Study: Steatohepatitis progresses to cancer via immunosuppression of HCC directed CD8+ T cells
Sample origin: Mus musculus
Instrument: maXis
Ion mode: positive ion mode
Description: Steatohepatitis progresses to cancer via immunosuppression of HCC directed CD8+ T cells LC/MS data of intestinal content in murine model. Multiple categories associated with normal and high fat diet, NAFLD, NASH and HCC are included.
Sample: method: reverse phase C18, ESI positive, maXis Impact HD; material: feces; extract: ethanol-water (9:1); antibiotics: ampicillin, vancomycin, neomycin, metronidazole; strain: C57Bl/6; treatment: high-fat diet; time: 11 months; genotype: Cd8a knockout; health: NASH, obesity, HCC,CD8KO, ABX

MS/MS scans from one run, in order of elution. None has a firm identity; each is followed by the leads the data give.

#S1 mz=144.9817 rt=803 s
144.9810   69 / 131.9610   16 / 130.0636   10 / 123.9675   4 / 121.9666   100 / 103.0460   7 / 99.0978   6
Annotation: Reads as inorganic or metal-containing ion. (p = 0.80)

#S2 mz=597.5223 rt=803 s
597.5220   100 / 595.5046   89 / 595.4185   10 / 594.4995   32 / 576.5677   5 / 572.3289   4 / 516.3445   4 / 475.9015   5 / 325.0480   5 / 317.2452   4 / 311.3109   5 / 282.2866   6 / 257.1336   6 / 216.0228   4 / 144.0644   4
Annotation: Ranked ion formulas (unconfirmed): C35H69N2O5+ 0.09.

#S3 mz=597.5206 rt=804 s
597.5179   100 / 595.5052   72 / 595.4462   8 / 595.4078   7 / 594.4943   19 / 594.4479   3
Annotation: Ranked ion formulas (unconfirmed): C35H69N2O5+ 0.12.

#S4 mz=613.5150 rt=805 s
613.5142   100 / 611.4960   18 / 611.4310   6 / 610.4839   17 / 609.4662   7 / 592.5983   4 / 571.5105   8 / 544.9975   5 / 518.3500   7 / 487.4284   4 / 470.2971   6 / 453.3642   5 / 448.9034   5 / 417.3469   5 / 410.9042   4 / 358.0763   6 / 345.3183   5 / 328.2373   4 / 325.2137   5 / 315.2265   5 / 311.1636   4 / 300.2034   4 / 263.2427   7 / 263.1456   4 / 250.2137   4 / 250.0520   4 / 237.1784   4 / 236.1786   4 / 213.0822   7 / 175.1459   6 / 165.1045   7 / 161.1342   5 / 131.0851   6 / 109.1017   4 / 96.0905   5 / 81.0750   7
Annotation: Best ion formula, uncertain: C38H70NaO4+. This ion alone may not settle the call.

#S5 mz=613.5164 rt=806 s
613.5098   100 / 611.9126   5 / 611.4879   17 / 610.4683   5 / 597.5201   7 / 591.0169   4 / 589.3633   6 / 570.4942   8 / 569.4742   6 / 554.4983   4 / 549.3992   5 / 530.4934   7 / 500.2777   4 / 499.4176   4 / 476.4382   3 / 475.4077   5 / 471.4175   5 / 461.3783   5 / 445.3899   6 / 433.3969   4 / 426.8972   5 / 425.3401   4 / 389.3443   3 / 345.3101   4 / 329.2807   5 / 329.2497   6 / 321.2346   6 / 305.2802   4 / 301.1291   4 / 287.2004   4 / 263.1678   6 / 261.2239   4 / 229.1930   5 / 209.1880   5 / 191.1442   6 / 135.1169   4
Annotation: Best ion formula, uncertain: C38H70NaO4+. This ion alone may not settle the call.

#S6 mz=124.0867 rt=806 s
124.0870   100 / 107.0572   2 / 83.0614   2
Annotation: Composition C6H10N3+; not identified further. This scan alone may not settle the call.

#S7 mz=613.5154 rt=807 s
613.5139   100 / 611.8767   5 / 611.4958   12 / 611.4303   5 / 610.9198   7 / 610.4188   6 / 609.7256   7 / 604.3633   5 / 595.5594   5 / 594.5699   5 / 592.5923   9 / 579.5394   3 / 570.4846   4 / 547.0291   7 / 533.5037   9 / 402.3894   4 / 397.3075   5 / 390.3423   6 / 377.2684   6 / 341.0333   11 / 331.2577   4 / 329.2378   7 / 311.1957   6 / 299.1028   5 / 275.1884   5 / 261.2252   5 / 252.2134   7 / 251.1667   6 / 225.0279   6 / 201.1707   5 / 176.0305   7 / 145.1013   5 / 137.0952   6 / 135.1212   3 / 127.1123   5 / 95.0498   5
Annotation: Best ion formula, uncertain: C38H70NaO4+. This ion alone may not settle the call.

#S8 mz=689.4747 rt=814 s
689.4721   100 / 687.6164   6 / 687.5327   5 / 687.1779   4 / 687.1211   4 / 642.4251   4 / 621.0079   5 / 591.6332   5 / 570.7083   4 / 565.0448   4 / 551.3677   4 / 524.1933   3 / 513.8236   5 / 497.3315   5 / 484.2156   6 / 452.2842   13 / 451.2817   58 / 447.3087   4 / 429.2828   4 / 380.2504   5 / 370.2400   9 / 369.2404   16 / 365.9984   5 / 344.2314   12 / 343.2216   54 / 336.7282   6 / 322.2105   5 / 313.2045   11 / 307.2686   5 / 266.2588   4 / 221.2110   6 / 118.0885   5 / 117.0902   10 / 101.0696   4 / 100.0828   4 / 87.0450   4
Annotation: By mass alone: 101.0696 C4H9N2O+, 87.0450 C4H7O2+.
